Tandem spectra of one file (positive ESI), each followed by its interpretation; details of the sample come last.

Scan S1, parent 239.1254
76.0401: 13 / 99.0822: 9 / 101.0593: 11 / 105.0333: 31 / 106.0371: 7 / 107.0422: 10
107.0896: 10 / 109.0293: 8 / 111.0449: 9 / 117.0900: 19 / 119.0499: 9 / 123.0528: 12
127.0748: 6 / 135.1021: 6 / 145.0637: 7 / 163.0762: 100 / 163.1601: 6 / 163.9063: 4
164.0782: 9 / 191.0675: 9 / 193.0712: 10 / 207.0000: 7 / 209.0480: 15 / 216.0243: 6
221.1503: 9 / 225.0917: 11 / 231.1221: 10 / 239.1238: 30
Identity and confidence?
Likely formula C13H18O4 ([M+H]+, ion C13H19O4+). Likely class: Benzene and substituted derivatives. A better scan would help confirm this. Confidence 0.93. RT = 245 s.
Structure candidates for C13H18O4 [M+H]+, most likely first: 1-(2-hydroxypropoxy)propan-2-yl benzoate, CC(O)COCC(C)OC(=O)c1ccccc1 30%; 3-(3-hydroxypropoxy)propyl benzoate, O=C(OCCCOCCCO)c1ccccc1 11%; 2-(2-hydroxypropoxy)propyl benzoate, CC(O)COC(C)COC(=O)c1ccccc1 5%; 1-(1-hydroxypropan-2-yloxy)propan-2-yl benzoate, CC(CO)OCC(C)OC(=O)c1ccccc1 5%; 2-(1-hydroxypropan-2-yloxy)propyl benzoate, CC(CO)OC(C)COC(=O)c1ccccc1 3%; none of these 46%
Peak assignments: 99.0822 C6H11O+ (loss of C7H8O3); 101.0593 C5H9O2+ (loss of C8H10O2); 105.0333 C7H5O+ (loss of C6H14O3); 109.0293 C6H5O2+ (loss of C7H14O2); 111.0449 C6H7O2+ (loss of C7H12O2); 117.0900 C6H13O2+ (loss of C7H6O2); 119.0499 C8H7O+ (loss of C5H12O3); 127.0748 C7H11O2+ (loss of C6H8O2); 135.1021 C6H15O3+ (loss of C7H4O); 145.0637 C10H9O+ (loss of C3H10O3); 163.0762 C10H11O2+ (loss of C3H8O2)

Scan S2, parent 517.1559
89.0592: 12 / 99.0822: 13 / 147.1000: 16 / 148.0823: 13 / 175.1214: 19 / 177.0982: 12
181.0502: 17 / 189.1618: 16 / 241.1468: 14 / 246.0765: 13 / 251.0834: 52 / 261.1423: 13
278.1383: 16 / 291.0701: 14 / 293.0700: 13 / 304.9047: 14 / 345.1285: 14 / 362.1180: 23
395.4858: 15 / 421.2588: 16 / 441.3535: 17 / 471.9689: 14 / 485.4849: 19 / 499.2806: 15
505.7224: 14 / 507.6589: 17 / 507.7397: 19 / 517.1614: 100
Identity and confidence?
Fragments with one fitting formula: 99.0822 C6H11O+, 89.0592 C4H9O2+. Commonly read as 89.0592 (polyethylene glycol unit), though other structures fit. RT = 246 s

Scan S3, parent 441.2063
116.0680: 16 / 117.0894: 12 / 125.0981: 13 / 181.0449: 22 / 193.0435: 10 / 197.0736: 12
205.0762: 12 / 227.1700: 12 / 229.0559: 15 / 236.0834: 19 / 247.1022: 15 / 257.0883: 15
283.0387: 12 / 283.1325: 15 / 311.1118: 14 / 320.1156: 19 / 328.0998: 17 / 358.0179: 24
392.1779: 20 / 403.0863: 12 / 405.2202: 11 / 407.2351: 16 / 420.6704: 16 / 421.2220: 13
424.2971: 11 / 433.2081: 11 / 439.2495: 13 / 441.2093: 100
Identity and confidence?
Best ion formula, uncertain: C20H34NaO9+. Another ion of the same compound would help confirm this. RT = 246 s

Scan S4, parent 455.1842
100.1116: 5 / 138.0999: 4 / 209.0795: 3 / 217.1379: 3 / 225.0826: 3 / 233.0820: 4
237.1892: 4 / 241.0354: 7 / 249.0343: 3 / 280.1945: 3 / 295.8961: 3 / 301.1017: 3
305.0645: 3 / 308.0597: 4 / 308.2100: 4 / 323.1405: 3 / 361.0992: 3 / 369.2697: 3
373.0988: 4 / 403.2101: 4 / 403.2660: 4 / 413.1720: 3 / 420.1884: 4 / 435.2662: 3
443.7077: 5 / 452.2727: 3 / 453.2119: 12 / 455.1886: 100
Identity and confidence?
Best ion formula, uncertain: C20H32NaO10+. Another ion of the same compound would help confirm this. RT = 248 s

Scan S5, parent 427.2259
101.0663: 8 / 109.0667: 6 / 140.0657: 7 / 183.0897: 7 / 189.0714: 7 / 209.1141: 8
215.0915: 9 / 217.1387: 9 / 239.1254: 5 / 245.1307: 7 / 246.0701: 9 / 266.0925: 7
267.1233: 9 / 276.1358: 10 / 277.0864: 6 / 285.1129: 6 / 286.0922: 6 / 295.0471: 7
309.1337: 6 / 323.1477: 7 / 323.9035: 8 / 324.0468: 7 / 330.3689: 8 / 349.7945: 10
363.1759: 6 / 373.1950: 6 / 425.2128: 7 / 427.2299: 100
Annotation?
Best ion formula, uncertain: C20H36NaO8+. Another ion of the same compound would help confirm this. RT = 248 s

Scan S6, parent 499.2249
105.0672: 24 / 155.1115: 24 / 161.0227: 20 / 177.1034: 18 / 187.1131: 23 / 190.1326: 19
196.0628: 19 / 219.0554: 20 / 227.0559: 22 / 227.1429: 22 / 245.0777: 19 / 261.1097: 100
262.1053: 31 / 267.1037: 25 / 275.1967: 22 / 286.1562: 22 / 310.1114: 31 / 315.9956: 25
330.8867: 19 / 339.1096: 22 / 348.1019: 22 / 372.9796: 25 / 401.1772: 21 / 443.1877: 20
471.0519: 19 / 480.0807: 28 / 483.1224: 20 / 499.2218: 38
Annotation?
Likely formula C13H18O4 ([2M+Na]+, ion C26H36NaO8+). Likely class: Benzene and substituted derivatives. Another ion of the same compound would help confirm this. Confidence 0.88. RT = 248 s.
Peak assignments: 187.1131 C13H15O+; 227.0559 C10H11O6+; 245.0777 C12H14NaO4+; 267.1037 C17H15O3+; 275.1967 C16H28NaO2+; 339.1096 C16H19O8+ (loss of C10H17Na)

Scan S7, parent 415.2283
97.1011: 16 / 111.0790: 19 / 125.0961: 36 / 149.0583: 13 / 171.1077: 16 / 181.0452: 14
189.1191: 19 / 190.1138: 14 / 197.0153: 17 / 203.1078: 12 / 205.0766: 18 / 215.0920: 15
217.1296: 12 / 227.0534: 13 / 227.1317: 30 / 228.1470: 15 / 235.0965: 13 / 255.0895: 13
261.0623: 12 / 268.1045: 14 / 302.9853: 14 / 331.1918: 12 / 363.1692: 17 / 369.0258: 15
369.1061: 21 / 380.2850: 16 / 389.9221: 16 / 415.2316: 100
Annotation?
Best ion formula, uncertain: C21H35O8+. A better scan would help confirm this. RT = 257 s

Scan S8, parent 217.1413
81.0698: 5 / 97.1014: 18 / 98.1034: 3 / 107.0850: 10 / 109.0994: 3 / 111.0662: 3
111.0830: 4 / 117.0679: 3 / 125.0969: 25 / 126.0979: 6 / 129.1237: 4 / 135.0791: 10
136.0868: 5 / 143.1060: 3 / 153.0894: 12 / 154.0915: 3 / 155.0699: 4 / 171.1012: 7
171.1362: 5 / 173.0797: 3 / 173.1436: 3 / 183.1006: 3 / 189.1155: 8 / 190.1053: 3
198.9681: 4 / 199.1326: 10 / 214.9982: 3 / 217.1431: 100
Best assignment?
[M+H]+ of C11H20O4; best candidate, uncertain: azelaic acid monoethyl ester, CCOC(=O)CCCCCCCC(=O)O. Confidence 0.51. RT = 258 s.
Structure candidates for C11H20O4 [M+H]+, most likely first: azelaic acid monoethyl ester, CCOC(=O)CCCCCCCC(=O)O 51%; Undecanedioic acid, O=C(O)CCCCCCCCCC(=O)O 3%; none of these 46%
Peak assignments: 81.0698 C6H9+ (loss of C5H12O4); 97.1014 C7H13+ (loss of C4H8O4); 107.0850 C8H11+ (loss of C3H10O4); 109.0994 C8H13+ (loss of C3H8O4); 125.0969 C8H13O+ (loss of C3H8O3); 135.0791 C9H11O+ (loss of C2H10O3); 143.1060 C8H15O2+ (loss of C3H6O2); 153.0894 C9H13O2+ (loss of C2H8O2); 155.0699 C8H11O3+ (loss of C3H10O); 171.1012 C9H15O3+ (loss of C2H6O); 171.1362 C10H19O2+ (loss of CH2O2); 173.0797 C8H13O4+ (loss of C3H8); 183.1006 C10H15O3+ (loss of CH6O); 199.1326 C11H19O3+ (loss of H2O); 217.1431 precursor

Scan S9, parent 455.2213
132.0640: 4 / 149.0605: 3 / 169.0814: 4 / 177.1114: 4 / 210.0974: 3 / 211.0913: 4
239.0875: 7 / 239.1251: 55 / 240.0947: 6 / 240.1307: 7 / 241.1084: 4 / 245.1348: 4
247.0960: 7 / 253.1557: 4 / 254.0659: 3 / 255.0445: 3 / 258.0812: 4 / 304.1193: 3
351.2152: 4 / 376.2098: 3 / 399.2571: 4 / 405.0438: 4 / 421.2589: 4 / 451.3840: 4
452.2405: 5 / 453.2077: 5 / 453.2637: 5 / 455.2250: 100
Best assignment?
Best ion formula, uncertain: C21H36NaO9+. RT = 258 s.
Peak assignments: 149.0605 C9H9O2+; 177.1114 C8H17O4+; 241.1084 C12H17O5+; 455.2250 precursor

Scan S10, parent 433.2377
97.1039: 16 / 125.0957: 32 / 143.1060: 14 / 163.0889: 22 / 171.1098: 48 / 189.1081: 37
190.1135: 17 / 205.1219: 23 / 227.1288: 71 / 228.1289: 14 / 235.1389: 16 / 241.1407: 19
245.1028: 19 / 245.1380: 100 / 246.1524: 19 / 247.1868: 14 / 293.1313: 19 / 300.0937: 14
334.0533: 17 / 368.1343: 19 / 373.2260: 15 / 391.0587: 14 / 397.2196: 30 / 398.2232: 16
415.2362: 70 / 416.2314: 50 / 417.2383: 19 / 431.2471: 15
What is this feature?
The ion is C21H37O9+. A better scan would help confirm this. Much of the strong signal is not assigned to this ion. RT = 258 s

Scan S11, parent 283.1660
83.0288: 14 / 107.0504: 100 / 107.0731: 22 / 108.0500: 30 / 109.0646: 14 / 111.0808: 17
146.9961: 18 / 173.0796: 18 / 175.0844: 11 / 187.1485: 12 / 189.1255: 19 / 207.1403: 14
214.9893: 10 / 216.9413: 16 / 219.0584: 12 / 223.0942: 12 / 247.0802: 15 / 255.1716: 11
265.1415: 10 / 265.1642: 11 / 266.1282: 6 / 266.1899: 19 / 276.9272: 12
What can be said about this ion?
Best ion formula, uncertain: C19H23O2+. A better scan would help confirm this. RT = 260 s

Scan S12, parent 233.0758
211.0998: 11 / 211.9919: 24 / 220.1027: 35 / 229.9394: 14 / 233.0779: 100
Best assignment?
Best ion formula, uncertain: C11H14NaO4+. A better scan would help confirm this. RT = 263 s

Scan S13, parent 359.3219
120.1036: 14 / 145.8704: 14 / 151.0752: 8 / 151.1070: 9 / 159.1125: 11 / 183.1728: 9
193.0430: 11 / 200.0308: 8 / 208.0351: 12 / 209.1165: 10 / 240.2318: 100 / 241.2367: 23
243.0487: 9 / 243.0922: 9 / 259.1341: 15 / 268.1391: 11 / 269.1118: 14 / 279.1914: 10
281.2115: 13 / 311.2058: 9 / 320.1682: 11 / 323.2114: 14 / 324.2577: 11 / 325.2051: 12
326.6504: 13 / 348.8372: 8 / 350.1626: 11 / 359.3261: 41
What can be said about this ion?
Best ion formula, uncertain: C20H43N2O3+. A better scan would help confirm this. RT = 268 s

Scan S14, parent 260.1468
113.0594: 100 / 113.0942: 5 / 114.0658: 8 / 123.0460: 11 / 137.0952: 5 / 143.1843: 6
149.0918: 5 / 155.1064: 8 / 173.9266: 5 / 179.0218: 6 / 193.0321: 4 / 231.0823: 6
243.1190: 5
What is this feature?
Best ion formula, uncertain: C12H22NO5+. A better scan would help confirm this. Confidence 0.87. RT = 272 s.
Peak assignments: 113.0594 C6H9O2+ (loss of C6H13NO3); 123.0460 C7H7O2+ (loss of C5H15NO3); 137.0952 C9H13O+ (loss of C3H9NO4); 155.1064 C9H15O2+ (loss of C3H7NO3)

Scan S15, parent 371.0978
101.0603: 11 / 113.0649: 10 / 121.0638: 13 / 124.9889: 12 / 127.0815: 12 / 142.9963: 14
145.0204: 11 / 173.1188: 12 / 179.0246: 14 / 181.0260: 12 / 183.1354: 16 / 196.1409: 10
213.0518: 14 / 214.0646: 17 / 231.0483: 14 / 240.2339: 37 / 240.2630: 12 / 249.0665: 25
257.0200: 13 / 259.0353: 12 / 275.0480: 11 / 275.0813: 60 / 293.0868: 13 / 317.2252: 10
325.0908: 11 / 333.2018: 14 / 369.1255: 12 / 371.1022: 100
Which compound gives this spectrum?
Losses from the precursor: CH2O2 to 325.0908. Fragments with one fitting formula: 142.9963 C5H3O5+. RT = 275 s

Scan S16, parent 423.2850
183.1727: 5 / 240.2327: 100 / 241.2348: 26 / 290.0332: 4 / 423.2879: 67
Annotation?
Likely CCCCCCCCCCCC(=O)NCCC[N+](C)(C)CC(O)CS(=O)(=O)[O-] or a close isomer (C20H42N2O5S, [M+H]+). Likely class: Fatty Acyls. Confidence 0.74. RT = 277 s.
Structure candidates for C20H42N2O5S [M+H]+, most likely first: CCCCCCCCCCCC(=O)NCCC[N+](C)(C)CC(O)CS(=O)(=O)[O-] 74%; none of these 26%
Peak assignments: 183.1727 C12H23O+; 240.2327 C15H30NO+ (loss of C5H13NO4S); 423.2879 precursor

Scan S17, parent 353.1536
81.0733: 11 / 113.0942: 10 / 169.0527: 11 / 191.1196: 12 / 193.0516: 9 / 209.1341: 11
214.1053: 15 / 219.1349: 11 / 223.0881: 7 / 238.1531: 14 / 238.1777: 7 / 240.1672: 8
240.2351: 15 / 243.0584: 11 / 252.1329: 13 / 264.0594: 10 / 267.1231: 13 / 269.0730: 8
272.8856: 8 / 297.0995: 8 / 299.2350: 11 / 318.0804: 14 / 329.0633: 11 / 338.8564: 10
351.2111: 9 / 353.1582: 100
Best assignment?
Best ion formula, uncertain: C16H26NaO7+. Another ion of the same compound would help confirm this. RT = 278 s

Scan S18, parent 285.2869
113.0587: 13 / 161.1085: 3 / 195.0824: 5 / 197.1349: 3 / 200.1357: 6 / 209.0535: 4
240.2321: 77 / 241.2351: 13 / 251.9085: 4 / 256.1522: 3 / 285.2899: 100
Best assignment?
Likely formula C17H36N2O ([M+H]+, ion C17H37N2O+). A better scan would help confirm this. Confidence 0.85. RT = 278 s.
Peak assignments: 240.2321 C15H30NO+ (loss of C2H7N); 285.2899 precursor

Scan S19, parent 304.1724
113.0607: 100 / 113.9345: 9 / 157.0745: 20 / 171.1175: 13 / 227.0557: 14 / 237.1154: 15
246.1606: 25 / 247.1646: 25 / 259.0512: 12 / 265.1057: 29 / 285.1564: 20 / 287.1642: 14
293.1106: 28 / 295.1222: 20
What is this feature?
Best ion formula, uncertain: C14H26NO6+. A better scan would help confirm this. Much of the strong signal is not assigned to this ion. RT = 278 s

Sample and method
Source: Homo sapiens
Acquired on: maXis
Clinical group: healthy
Material: skin swab, armpit
Method: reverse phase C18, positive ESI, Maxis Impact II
Time: Week 4
Dataset: Lululemon clothes study
